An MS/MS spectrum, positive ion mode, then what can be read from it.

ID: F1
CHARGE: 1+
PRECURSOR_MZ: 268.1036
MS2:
136.0619 <100> (C5H6N5+)
268.1039 <16> (C10H14N5O4+ (precursor))
121.8796 <9>
77.9916 <7>
121.8579 <7>
78.0027 <5>
121.8968 <5>
78.0116 <4>
78.0259 <3>
77.9794 <3>
121.9243 <3>
119.0355 <3>
121.8341 <2>
137.0454 <2>
Result: [M+H]+ of C10H13N5O4; a weak lead is Adenosine, Nc1ncnc2c1ncn2C1OC(CO)C(O)C1O or something close to it. Elutes at 338 s.
Chance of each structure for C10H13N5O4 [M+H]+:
23% Adenosine, Nc1ncnc2c1ncn2C1OC(CO)C(O)C1O
77% none of these

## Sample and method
Organism or sample type: Mus musculus
MS platform: Thermo Q Exactive HF hybrid Orbitrap
Preparation in this study: Cell pellets extracted with 80% methanol plus amino acid standards, bead homogenized, dried, reconstituted in water; ZIC-pHILIC column, Q Exactive HF, polarity switching data-dependent acquisition.
Sample: material: cultured cells; treatment: DRP-104 (sirpiglenastat, DON pro-drug); chromatography: HILIC; SeQuant ZIC- pHILIC (150 x 2.1mm, 5um)
Data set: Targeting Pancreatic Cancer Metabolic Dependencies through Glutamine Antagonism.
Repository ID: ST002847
